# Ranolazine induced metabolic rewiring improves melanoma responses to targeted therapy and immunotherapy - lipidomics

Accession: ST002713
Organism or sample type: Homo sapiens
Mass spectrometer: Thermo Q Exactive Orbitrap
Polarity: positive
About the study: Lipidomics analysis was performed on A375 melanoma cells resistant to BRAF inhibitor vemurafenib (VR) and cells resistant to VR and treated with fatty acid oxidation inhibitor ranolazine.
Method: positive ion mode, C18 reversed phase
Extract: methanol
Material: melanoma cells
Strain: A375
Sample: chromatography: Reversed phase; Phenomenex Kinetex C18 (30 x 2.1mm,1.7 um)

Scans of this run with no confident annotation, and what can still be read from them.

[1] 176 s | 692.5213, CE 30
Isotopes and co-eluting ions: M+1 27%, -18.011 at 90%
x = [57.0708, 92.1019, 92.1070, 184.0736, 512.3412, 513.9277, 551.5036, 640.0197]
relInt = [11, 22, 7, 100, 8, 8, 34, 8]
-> Ion formula probably C37H75NO8P+.
Fragment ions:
- m/z 551.5036 C35H67O4+
- m/z 184.0736 C5H15NO4P+
- m/z 57.0708 C4H9+

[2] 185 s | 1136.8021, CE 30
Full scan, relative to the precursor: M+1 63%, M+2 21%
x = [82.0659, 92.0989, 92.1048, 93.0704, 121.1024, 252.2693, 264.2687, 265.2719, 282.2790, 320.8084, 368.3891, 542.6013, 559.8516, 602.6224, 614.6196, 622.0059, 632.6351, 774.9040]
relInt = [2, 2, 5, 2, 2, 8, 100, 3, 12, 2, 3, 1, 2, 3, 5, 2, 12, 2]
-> Ion C60H114NO18+, likely [M+H]+ of C60H113NO18; structure open.
Chance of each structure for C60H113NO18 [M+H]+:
- 22% CCCCCCCCCCCCCC=CC(O)C(COC1OC(CO)C(OC2OC(CO)C(OC3OC(CO)C(O)C(O)C3O)C(O)C2O)C(O)C1O)NC(=O)CCCCCCCCCCCCCCCCCCCCCCC
- 11% CCCCCCCCCCCCCC=CC(O)C(COC1OC(CO)C(O)C(OC2OC(CO)C(O)C(O)C2O)C1OC1OC(CO)C(O)C(O)C1O)NC(=O)CCCCCCCCCCCCCCCCCCCCCCC
- 9% CCCCCCCCCCCCCC=CC(O)C(COC1OC(COC2OC(CO)C(OC3OC(CO)C(O)C(O)C3O)C(O)C2O)C(O)C(O)C1O)NC(=O)CCCCCCCCCCCCCCCCCCCCCCC
- 8% iGb3Cer d18:1/24:0, CCCCCCCCCCCCCC=CC(O)C(COC1OC(CO)C(OC2OC(CO)C(O)C(OC3OC(CO)C(O)C(O)C3O)C2O)C(O)C1O)NC(=O)CCCCCCCCCCCCCCCCCCCCCCC
- 50% none of these
Fragment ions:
- m/z 632.6351 C42H82NO2+
- m/z 264.2687 C18H34N+
- m/z 252.2693 C17H34N+

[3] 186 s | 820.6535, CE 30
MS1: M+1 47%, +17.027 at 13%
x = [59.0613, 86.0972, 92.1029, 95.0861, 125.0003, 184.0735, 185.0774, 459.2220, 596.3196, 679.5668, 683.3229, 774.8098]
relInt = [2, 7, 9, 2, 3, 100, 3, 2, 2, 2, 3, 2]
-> Ion formula probably C47H92NNaO6P+. Another ion of the same compound would help confirm this.
Fragment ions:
- m/z 86.0972 C5H12N+

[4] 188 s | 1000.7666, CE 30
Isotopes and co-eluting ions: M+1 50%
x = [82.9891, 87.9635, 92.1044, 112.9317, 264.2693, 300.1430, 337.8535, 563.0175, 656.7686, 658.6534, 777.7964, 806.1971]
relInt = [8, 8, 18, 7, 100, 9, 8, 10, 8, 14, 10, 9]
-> Tentatively the lipid Hex2Cer 44:2;O2 (C56H105NO13, [M+H]+).
Fragment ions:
- m/z 658.6534 C44H84NO2+
- m/z 264.2693 C18H34N+

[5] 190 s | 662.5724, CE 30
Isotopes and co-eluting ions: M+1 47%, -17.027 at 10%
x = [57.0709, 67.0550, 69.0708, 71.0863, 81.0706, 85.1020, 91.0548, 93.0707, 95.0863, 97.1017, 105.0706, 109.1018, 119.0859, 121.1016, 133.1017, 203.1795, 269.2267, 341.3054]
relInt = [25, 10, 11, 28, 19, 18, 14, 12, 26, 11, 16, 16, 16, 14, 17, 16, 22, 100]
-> Ion formula probably C41H76NO5+.
Fragment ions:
- m/z 341.3054 C21H41O3+
- m/z 269.2267 C20H29+
- m/z 203.1795 C15H23+
- m/z 133.1017 C10H13+
- m/z 121.1016 C9H13+
- m/z 119.0859 C9H11+
- m/z 109.1018 C8H13+
- m/z 105.0706 C8H9+
- m/z 97.1017 C7H13+
- m/z 95.0863 C7H11+
- m/z 93.0707 C7H9+
- m/z 91.0548 C7H7+
- m/z 85.1020 C6H13+
- m/z 81.0706 C6H9+
- m/z 71.0863 C5H11+
- m/z 69.0708 C5H9+
- m/z 67.0550 C5H7+
- m/z 57.0709 C4H9+

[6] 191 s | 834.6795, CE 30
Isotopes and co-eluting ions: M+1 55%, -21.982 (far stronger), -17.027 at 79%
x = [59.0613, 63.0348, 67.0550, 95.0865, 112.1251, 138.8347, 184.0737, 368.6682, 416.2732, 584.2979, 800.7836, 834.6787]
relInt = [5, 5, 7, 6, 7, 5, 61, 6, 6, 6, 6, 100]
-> By mass alone: 95.0865 C7H11+, 67.0550 C5H7+, 59.0613 C2H7N2+.

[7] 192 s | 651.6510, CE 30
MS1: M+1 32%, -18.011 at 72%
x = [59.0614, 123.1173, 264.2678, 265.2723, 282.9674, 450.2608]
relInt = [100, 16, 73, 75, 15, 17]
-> By mass alone: 123.1173 C9H15+, 59.0614 C2H7N2+.

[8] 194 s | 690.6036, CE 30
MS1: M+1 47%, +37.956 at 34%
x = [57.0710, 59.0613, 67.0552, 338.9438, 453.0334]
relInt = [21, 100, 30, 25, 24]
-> Ion formula probably C41H81NNaO5+. Another ion of the same compound would help confirm this. Some main peaks are unassigned, so the spectrum may be mixed.

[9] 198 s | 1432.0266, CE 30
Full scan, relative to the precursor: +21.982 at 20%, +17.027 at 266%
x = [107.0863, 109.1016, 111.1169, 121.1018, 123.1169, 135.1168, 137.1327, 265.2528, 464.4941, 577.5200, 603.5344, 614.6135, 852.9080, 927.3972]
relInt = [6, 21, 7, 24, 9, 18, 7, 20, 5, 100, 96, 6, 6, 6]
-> Ion formula C79H149O17P2+; adduct and structure open. Some main peaks are unassigned, so the spectrum may be mixed.

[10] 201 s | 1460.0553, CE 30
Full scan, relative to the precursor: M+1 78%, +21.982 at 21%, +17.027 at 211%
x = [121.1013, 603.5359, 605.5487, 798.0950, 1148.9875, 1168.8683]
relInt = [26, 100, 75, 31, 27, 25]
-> Ion formula probably C81H153O17P2+. Another ion of the same compound would help confirm this. Some main peaks are unassigned, so the spectrum may be mixed.

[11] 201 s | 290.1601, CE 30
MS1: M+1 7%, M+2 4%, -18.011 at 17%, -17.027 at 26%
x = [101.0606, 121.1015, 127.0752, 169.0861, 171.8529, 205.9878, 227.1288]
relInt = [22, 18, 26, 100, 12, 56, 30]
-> Ion formula probably C13H24NO6+. This spectrum alone may not be enough to confirm it.
Fragment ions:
- m/z 227.1288 C12H19O4+ (CH5NO2 lost)
- m/z 169.0861 C9H13O3+
- m/z 127.0752 C7H11O2+
- m/z 121.1015 C9H13+
- m/z 101.0606 C5H9O2+

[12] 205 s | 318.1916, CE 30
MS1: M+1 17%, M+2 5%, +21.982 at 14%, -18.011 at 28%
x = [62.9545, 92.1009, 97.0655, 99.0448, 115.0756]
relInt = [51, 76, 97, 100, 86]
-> Ion formula probably C15H28NO6+. This spectrum alone may not be enough to confirm it.
Fragment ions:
- m/z 115.0756 C6H11O2+
- m/z 99.0448 C5H7O2+
- m/z 97.0655 C6H9O+

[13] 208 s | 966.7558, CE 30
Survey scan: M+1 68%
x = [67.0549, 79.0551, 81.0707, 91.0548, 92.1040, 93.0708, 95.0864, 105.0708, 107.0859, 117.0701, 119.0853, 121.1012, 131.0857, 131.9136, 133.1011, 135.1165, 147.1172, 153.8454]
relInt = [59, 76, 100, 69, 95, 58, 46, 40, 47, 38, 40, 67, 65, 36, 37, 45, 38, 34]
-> Ion formula probably C63H100NO6+.
Fragment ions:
- m/z 147.1172 C11H15+
- m/z 133.1011 C10H13+
- m/z 131.0857 C10H11+
- m/z 121.1012 C9H13+
- m/z 119.0853 C9H11+
- m/z 117.0701 C9H9+
- m/z 107.0859 C8H11+
- m/z 105.0708 C8H9+
- m/z 95.0864 C7H11+
- m/z 93.0708 C7H9+
- m/z 91.0548 C7H7+
- m/z 81.0707 C6H9+
- m/z 79.0551 C6H7+
- m/z 67.0549 C5H7+

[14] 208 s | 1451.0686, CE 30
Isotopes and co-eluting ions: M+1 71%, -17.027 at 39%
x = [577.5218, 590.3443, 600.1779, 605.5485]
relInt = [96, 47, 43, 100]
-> Ion formula probably C79H154NO17P2+. Some main peaks are unassigned, so the spectrum may be mixed.

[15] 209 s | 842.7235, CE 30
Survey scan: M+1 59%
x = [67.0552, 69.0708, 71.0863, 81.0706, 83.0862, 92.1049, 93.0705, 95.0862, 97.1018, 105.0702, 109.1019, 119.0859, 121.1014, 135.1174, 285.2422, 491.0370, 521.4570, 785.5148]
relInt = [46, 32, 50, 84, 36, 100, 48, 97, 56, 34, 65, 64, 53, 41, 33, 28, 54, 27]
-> Ion formula probably C53H96NO6+.
Fragment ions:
- m/z 521.4570 C33H61O4+
- m/z 135.1174 C10H15+
- m/z 121.1014 C9H13+
- m/z 119.0859 C9H11+
- m/z 109.1019 C8H13+
- m/z 105.0702 C8H9+
- m/z 97.1018 C7H13+
- m/z 95.0862 C7H11+
- m/z 93.0705 C7H9+
- m/z 83.0862 C6H11+
- m/z 81.0706 C6H9+
- m/z 71.0863 C5H11+
- m/z 69.0708 C5H9+
- m/z 67.0552 C5H7+

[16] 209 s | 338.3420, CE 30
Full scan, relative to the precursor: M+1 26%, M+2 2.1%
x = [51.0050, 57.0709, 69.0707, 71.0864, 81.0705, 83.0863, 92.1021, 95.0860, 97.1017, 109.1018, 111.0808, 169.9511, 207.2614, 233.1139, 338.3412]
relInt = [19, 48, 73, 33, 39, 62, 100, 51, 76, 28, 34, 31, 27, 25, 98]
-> By mass alone: 109.1018 C8H13+, 97.1017 C7H13+, 95.0860 C7H11+, 83.0863 C6H11+, 81.0705 C6H9+, 71.0864 C5H11+, 69.0707 C5H9+, 57.0709 C4H9+.

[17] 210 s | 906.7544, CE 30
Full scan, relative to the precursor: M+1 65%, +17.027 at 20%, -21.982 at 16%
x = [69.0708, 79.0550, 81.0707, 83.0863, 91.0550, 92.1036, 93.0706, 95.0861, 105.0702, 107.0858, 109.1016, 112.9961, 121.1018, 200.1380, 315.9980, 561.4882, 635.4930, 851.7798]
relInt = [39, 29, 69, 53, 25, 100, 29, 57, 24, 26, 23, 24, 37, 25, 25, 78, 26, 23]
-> Ion formula probably C58H100NO6+. Class: Glycerolipids.
Fragment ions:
- m/z 635.4930 C41H65NO4+•
- m/z 561.4882 C36H65O4+
- m/z 121.1018 C9H13+
- m/z 109.1016 C8H13+
- m/z 107.0858 C8H11+
- m/z 105.0702 C8H9+
- m/z 95.0861 C7H11+
- m/z 93.0706 C7H9+
- m/z 91.0550 C7H7+
- m/z 83.0863 C6H11+
- m/z 81.0707 C6H9+
- m/z 79.0550 C6H7+
- m/z 69.0708 C5H9+

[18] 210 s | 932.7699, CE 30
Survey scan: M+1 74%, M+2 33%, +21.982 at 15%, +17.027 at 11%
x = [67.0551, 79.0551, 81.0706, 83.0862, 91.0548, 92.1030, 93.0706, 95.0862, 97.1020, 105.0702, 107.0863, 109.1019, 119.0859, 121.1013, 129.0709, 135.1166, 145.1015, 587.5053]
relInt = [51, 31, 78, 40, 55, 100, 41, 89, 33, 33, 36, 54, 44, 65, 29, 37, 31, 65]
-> Ion formula probably C60H102NO6+. Class: Glycerolipids.
Fragment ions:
- m/z 587.5053 C38H67O4+
- m/z 145.1015 C11H13+
- m/z 129.0709 C10H9+
- m/z 121.1013 C9H13+
- m/z 119.0859 C9H11+
- m/z 109.1019 C8H13+
- m/z 107.0863 C8H11+
- m/z 105.0702 C8H9+
- m/z 97.1020 C7H13+
- m/z 95.0862 C7H11+
- m/z 93.0706 C7H9+
- m/z 91.0548 C7H7+
- m/z 83.0862 C6H11+
- m/z 81.0706 C6H9+
- m/z 79.0551 C6H7+
- m/z 67.0551 C5H7+

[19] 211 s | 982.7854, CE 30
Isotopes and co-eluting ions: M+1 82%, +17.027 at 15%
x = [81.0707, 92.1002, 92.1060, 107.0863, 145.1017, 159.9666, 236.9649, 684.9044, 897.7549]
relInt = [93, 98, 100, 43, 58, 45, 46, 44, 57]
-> Ion formula probably C64H104NO6+. Some main peaks are unassigned, so the spectrum may be mixed.

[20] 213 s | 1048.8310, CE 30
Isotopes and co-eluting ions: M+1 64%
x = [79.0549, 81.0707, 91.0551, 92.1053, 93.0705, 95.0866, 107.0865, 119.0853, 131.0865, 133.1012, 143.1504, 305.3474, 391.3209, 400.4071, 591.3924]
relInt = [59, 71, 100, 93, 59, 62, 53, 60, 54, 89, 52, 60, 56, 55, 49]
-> Ion formula probably C67H111NNaO6+. Another ion of the same compound would help confirm this.
Fragment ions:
- m/z 133.1012 C10H13+
- m/z 131.0865 C10H11+
- m/z 119.0853 C9H11+
- m/z 107.0865 C8H11+
- m/z 95.0866 C7H11+
- m/z 93.0705 C7H9+
- m/z 91.0551 C7H7+
- m/z 81.0707 C6H9+
- m/z 79.0549 C6H7+

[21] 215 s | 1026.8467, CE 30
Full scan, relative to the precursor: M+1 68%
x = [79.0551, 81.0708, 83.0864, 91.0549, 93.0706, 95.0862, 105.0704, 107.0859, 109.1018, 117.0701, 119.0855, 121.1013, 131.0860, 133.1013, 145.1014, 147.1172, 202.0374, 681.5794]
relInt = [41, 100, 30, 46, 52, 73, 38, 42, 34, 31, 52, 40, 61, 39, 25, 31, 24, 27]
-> Ion formula probably C65H113NNaO6+. Another ion of the same compound would help confirm this.
Fragment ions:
- m/z 147.1172 C11H15+
- m/z 145.1014 C11H13+
- m/z 133.1013 C10H13+
- m/z 131.0860 C10H11+
- m/z 121.1013 C9H13+
- m/z 119.0855 C9H11+
- m/z 117.0701 C9H9+
- m/z 109.1018 C8H13+
- m/z 107.0859 C8H11+
- m/z 105.0704 C8H9+
- m/z 95.0862 C7H11+
- m/z 93.0706 C7H9+
- m/z 91.0549 C7H7+
- m/z 83.0864 C6H11+
- m/z 81.0708 C6H9+
- m/z 79.0551 C6H7+

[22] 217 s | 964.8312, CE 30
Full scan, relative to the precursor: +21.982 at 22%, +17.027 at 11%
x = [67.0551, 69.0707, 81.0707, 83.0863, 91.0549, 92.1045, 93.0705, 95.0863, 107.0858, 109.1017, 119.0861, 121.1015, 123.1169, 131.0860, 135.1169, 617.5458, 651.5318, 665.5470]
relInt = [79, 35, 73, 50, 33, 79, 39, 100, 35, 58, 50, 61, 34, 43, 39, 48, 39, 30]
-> Ion formula probably C62H110NO6+.
Fragment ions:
- m/z 135.1169 C10H15+
- m/z 131.0860 C10H11+
- m/z 123.1169 C9H15+
- m/z 121.1015 C9H13+
- m/z 119.0861 C9H11+
- m/z 109.1017 C8H13+
- m/z 107.0858 C8H11+
- m/z 95.0863 C7H11+
- m/z 93.0705 C7H9+
- m/z 91.0549 C7H7+
- m/z 83.0863 C6H11+
- m/z 81.0707 C6H9+
- m/z 69.0707 C5H9+
- m/z 67.0551 C5H7+

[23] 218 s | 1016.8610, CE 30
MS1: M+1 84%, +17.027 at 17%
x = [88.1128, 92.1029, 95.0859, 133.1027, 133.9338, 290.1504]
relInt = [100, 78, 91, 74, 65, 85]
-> Ion formula probably C64H115NNaO6+. Another ion of the same compound would help confirm this.
Fragment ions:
- m/z 290.1504 C15H23NaO4+•
- m/z 133.1027 C10H13+
- m/z 95.0859 C7H11+
- m/z 88.1128 C5H14N+

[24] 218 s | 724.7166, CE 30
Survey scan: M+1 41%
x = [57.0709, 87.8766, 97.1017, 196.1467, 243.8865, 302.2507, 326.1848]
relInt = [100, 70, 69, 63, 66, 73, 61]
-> Ion C46H94NO4+, likely [M+NH4]+ of C46H90O4; structure open.

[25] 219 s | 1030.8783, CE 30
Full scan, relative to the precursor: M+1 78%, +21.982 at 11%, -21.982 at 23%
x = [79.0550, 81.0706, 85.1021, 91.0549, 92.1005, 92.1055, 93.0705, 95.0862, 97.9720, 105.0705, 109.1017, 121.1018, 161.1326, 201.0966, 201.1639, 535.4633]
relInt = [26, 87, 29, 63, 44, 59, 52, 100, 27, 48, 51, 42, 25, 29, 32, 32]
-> Ion C67H116NO6+, likely [M+NH4]+ of C67H112O6; structure open.
Fragment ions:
- m/z 201.1639 C15H21+
- m/z 161.1326 C12H17+
- m/z 121.1018 C9H13+
- m/z 109.1017 C8H13+
- m/z 105.0705 C8H9+
- m/z 95.0862 C7H11+
- m/z 93.0705 C7H9+
- m/z 91.0549 C7H7+
- m/z 85.1021 C6H13+
- m/z 81.0706 C6H9+
- m/z 79.0550 C6H7+
